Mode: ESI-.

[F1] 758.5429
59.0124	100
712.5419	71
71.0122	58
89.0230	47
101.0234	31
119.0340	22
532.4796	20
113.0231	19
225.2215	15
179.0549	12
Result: Tentative formulas, best first: C41H76NO11- (score 0.41, explains 94%); C45H77NO6P- (score 0.11, explains 97%). Low-mass fragments fit 113.0231 C5H5O3-, 101.0234 C4H5O3-, 89.0230 C3H5O3-, 71.0122 C3H3O2-, 59.0124 C2H3O2-. Often a marker: 113.0231 (hexuronic acid or hexose fragment), 89.0230 (lactate); isomers are possible.

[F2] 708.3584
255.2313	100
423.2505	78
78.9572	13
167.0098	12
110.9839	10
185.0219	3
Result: Tentative formulas, best first: C29H59NO16P- (score 0.33, explains 100%).

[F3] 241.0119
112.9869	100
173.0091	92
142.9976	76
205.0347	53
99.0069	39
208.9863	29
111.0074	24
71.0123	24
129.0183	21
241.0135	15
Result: Losses from the precursor: HCl to 205.0347. Low-mass fragments fit 71.0123 C3H3O2-.

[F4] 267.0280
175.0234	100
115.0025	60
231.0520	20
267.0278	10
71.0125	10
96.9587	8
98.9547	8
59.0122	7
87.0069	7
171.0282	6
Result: Tentative formulas, best first: C7H11N2O7S- (score 0.12, explains 78%). Low-mass fragments fit 115.0025 C4H3O4-, 87.0069 C3H3O3-, 71.0125 C3H3O2-, 59.0122 C2H3O2-.

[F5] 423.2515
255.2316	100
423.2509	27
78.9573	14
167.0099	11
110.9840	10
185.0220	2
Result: Tentatively CCCCCCCCCCCCCCCC(=O)OCC(O)COP(=O)(O)OC or a related isomer (C20H41O7P, [M-H]-). Class: Glycerophospholipids.
Annotated peaks: 423.2509 C20H40O7P- (precursor); 255.2316 C16H31O2- (C4H9O5P lost); 167.0099 C4H8O5P-; 110.9840 CH4O4P-; 78.9573 O3P-
Possible structures for C20H41O7P [M-H]- (probability): CCCCCCCCCCCCCCCC(=O)OCC(O)COP(=O)(O)OC: 0.56; CCCCCCCCCCCCCCCC(=O)OC(CO)COP(=O)(O)OC (in silico): 0.04; (2-methoxy-3-phosphonooxypropyl) hexadecanoate, CCCCCCCCCCCCCCCC(=O)OCC(COP(=O)(O)O)OC: 0.04; something else: 0.36

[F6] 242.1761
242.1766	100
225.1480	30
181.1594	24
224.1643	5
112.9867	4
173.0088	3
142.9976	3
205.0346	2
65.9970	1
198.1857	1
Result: Tentative formulas, best first: C13H24NO3- (score 0.95, explains 59%). Top candidate: [M-H]- of C13H25NO3. Assuming C13H24NO3-: fragment formulas: 225.1480 C13H21O3-, 224.1643 C13H22NO2-, 198.1857 C12H24NO-, 181.1594 C12H21O-, 65.9970 C3NO-. Losses from the precursor: NH3 to 225.1480, H2O to 224.1643.

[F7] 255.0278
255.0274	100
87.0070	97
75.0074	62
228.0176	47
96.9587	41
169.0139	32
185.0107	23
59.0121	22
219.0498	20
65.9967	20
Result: Tentative formulas, best first: C6H11N2O7S- (score 0.11, explains 69%). Losses from the precursor: HCl to 219.0498. Low-mass fragments fit 87.0070 C3H3O3-, 75.0074 C2H3O3-, 59.0121 C2H3O2-.

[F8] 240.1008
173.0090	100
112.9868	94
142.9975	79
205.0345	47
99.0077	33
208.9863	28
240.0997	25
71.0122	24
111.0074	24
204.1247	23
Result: Composition C9H19ClNO4-; not identified further. This ion alone may not settle the call.

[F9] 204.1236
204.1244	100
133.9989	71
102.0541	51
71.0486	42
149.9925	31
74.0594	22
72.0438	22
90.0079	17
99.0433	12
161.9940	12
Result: Low-mass fragments fit 102.0541 C4H8NO2-, 74.0594 C3H8NO-, 72.0438 C3H6NO-.

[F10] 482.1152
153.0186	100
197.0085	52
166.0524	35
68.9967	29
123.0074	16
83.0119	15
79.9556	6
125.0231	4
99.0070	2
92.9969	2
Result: Tentative formulas, best first: C21H24NO10S- (score 0.15, explains 98%); C18H28NO10S2- (score 0.15, explains 98%).

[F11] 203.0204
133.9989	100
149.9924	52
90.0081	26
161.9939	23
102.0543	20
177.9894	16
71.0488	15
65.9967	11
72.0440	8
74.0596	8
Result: Low-mass fragments fit 102.0543 C4H8NO2-, 72.0440 C3H6NO-.

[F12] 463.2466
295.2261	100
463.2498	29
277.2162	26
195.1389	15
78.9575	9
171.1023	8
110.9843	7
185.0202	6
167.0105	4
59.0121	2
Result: Likely formula C22H41O8P ([M-H]-, ion C22H40O8P-). Class: Glycerophospholipids.
Annotated peaks: 295.2261 C18H31O3- (C4H9O5P lost); 277.2162 C18H29O2- (C4H11O6P lost); 195.1389 C12H19O2-; 185.0202 C4H10O6P-; 171.1023 C9H15O3-; 110.9843 CH4O4P-; 78.9575 O3P-
Possible structures for C22H41O8P [M-H]- (probability): CCCCCC1OC1CC=CCCCCCCCC(=O)OCC(O)COP(=O)(O)OC (in silico): 0.17; CCCCCC(O)C=CC=CCCCCCCCC(=O)OC(CO)COP(=O)(O)OC (in silico): 0.03; something else: 0.80

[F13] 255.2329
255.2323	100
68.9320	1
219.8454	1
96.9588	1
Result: Composition C16H31O2-; not identified further. Possibly formed in the source.

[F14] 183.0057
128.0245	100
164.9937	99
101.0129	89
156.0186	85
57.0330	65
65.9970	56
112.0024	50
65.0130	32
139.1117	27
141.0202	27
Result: Losses from the precursor: H2O to 164.9937. Low-mass fragments fit 57.0330 C3H5O-.

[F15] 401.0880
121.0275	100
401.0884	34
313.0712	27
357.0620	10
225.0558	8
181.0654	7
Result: Best ion formula, uncertain: C20H17O9-.
Annotated peaks: 401.0884 C20H17O9- (precursor); 313.0712 C17H13O6- (C3H4O3 lost); 181.0654 C13H9O-; 121.0275 C7H5O2-
Possible structures for C20H18O9 [M-H]- (probability): O=C(O)c1ccc(C(=O)OCCOC(=O)c2ccc(C(=O)OCCO)cc2)cc1: 0.26; O=C(OCCO)c1ccc(C(=O)OC(=O)c2ccc(C(=O)OCCO)cc2)cc1 (in silico): 0.04; O=C(O)c1ccc(C(=O)OCCOCCOC(=O)c2ccc(C(=O)O)cc2)cc1: 0.03; something else: 0.67

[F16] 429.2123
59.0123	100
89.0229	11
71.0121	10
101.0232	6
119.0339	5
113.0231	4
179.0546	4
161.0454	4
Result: Likely formula C21H34O9 ([M-H]-, ion C21H33O9-).
Annotated peaks: 119.0339 C4H7O4-; 113.0231 C5H5O3-; 101.0232 C4H5O3-; 89.0229 C3H5O3-; 71.0121 C3H3O2-; 59.0123 C2H3O2-

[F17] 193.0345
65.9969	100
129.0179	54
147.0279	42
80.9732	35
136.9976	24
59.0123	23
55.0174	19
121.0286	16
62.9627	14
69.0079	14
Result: Best ion formula, uncertain: C6H9O7-.

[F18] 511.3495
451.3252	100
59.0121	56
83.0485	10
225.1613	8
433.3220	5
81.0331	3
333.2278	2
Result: Tentatively O=C1CCCCC(=O)NCCCCCCNC(=O)CCCCC(=O)NCCCCCCN1 (C24H44N4O4, [M+CH3COO]-). Class: Lactams.
Annotated peaks: 451.3252 C24H43N4O4- (C2H4O2 lost); 433.3220 C22H45N2O6- (C4H2N2 lost); 225.1613 C17H21-; 83.0485 C5H7O-
Possible structures for C24H44N4O4 [M+CH3COO]- (probability): O=C1CCCCC(=O)NCCCCCCNC(=O)CCCCC(=O)NCCCCCCN1: 0.66; something else: 0.34

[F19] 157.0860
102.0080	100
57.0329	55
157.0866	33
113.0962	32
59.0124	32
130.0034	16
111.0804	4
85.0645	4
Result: Likely formula C8H14O3 ([M-H]-, ion C8H13O3-).
Annotated peaks: 157.0866 C8H13O3- (precursor); 113.0962 C7H13O- (CO2 lost); 111.0804 C7H11O- (CH2O2 lost); 85.0645 C5H9O- (C3H4O2 lost); 59.0124 C2H3O2- (C6H10O lost); 57.0329 C3H5O- (C5H8O2 lost)
Possible structures for C8H14O3 [M-H]- (probability): 7-keto-n-caprylic acid, CC(=O)CCCCCC(=O)O: 0.29; 3-Oxooctanoic acid, CCCCCC(=O)CC(=O)O: 0.09; something else: 0.62

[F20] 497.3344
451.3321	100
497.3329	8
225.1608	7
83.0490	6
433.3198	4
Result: Tentative formulas, best first: C23H50N2O7P- (score 0.15, explains 100%).

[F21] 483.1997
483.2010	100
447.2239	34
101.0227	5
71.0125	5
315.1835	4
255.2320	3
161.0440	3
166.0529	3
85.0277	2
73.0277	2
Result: Low-mass fragments fit 73.0277 C3H5O2-, 71.0125 C3H3O2-.

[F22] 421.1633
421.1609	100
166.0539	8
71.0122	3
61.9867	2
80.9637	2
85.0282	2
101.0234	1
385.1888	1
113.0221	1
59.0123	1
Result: Tentative formulas, best first: C21H29N2O3S2- (score 0.16, explains 83%); C17H29N2O8S- (score 0.13, explains 83%). Low-mass fragments fit 101.0234 C4H5O3-, 71.0122 C3H3O2-, 59.0123 C2H3O2-.

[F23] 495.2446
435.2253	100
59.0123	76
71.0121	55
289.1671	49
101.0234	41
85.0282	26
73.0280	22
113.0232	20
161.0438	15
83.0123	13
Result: Likely formula C20H36O10 ([M+CH3COO]-, ion C22H39O12-).
Annotated peaks: 161.0438 C6H9O5-; 113.0232 C5H5O3-; 101.0234 C4H5O3-; 85.0282 C4H5O2-; 83.0123 C4H3O2-; 73.0280 C3H5O2-; 71.0121 C3H3O2-; 59.0123 C2H3O2-
Possible structures for C20H36O10 [M+CH3COO]- (probability): C=CC(CCCCC)OC1OC(COC2OC(C)C(O)C(O)C2O)C(O)C(O)C1O: 0.24; something else: 0.76

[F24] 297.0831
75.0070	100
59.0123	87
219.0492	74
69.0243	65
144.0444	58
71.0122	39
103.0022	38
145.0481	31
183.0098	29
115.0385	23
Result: Likely formula C10H18O10 ([M-H]-, ion C10H17O10-).
Annotated peaks: 219.0492 C8H11O7- (C2H6O3 lost); 145.0481 C6H9O4- (C4H8O6 lost); 115.0385 C5H7O3- (C5H10O7 lost); 103.0022 C3H3O4- (C7H14O6 lost); 75.0070 C2H3O3-; 71.0122 C3H3O2-; 59.0123 C2H3O2-

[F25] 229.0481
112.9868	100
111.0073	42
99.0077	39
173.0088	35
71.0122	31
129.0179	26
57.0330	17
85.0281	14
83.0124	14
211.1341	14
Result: Likely formula C7H14O6 ([M+Cl]-, ion C7H14ClO6-). This ion alone may not settle the call.
Annotated peaks: 129.0179 C5H5O4- (C2H9ClO2 lost); 111.0073 C5H3O3- (C2H11ClO3 lost); 99.0077 C4H3O3- (C3H11ClO3 lost); 85.0281 C4H5O2- (C3H9ClO4 lost); 83.0124 C4H3O2- (C3H11ClO4 lost); 71.0122 C3H3O2- (C4H11ClO4 lost); 57.0330 C3H5O- (C4H9ClO5 lost)

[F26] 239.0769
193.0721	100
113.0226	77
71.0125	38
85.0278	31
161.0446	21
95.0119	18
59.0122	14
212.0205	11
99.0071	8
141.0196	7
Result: Composition C8H15O8-; not identified further. Class: Organooxygen compounds.
Annotated peaks: 161.0446 C6H9O5- (C2H6O3 lost); 113.0226 C5H5O3- (C3H10O5 lost); 99.0071 C4H3O3- (C4H12O5 lost); 95.0119 C5H3O2- (C3H12O6 lost); 85.0278 C4H5O2- (C4H10O6 lost); 71.0125 C3H3O2- (C5H12O6 lost); 59.0122 C2H3O2- (C6H12O6 lost)

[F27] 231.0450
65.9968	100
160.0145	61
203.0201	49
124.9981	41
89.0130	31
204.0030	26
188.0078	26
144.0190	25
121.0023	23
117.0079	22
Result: No confident match or formula.

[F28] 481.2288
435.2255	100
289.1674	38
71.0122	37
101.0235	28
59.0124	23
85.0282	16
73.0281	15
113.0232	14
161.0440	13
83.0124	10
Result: Composition C21H37O12-; not identified further.
Annotated peaks: 161.0440 C6H9O5-; 113.0232 C5H5O3-; 101.0235 C4H5O3-; 85.0282 C4H5O2-; 83.0124 C4H3O2-; 73.0281 C3H5O2-; 71.0122 C3H3O2-; 59.0124 C2H3O2-

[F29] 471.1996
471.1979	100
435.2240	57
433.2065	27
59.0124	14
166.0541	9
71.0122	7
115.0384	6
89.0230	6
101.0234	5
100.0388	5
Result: Low-mass fragments fit 101.0234 C4H5O3-, 89.0230 C3H5O3-, 71.0122 C3H3O2-, 59.0124 C2H3O2-.

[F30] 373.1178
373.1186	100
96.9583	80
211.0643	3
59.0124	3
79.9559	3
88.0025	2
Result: Tentative formulas, best first: C13H25O10S- (score 0.21, explains 93%); C14H21N4O6S- (score 0.11, explains 100%).

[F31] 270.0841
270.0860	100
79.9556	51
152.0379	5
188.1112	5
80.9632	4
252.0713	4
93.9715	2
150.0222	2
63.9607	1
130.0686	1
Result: Tentative formulas, best first: C9H20NO4S2- (score 0.70, explains 100%). Top candidate: [M-H]- of C9H21NO4S2. Assuming C9H20NO4S2-: main product ions: 252.0713 C9H18NO3S2-, 188.1112 C9H18NOS-, 152.0379 C4H10NO3S-, 80.9632 HO3S-.

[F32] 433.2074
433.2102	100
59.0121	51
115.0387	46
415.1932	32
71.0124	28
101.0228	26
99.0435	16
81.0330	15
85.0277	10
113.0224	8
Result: Tentative formulas, best first: C20H33O10- (score 0.88, explains 98%). Assuming C20H33O10-: peaks explained: 415.1932 C20H31O9-, 115.0387 C5H7O3-, 113.0224 C5H5O3-, 101.0228 C4H5O3-, 99.0435 C5H7O2-, 85.0277 C4H5O2-, 81.0330 C5H5O-, 71.0124 C3H3O2-, 59.0121 C2H3O2-. Losses from the precursor: H2O to 415.1932.

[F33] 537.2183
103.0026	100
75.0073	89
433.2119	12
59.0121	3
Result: Low-mass fragments fit 103.0026 C3H3O4-, 75.0073 C2H3O3-.

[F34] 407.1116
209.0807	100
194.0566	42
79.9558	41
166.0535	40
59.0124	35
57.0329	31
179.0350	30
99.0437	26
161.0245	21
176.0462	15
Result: Tentatively Syringin, COc1cc(C=CCO)cc(OC)c1OC1OC(CO)C(O)C(O)C1O or a related isomer (C17H24O9, [M+Cl]-).
Annotated peaks: 209.0807 C11H13O4- (C6H11ClO5 lost); 99.0437 C5H7O2-; 59.0124 C2H3O2-; 57.0329 C3H5O-
Possible structures for C17H24O9 [M+Cl]- (probability): Syringin, COc1cc(C=CCO)cc(OC)c1OC1OC(CO)C(O)C(O)C1O: 0.23; something else: 0.77
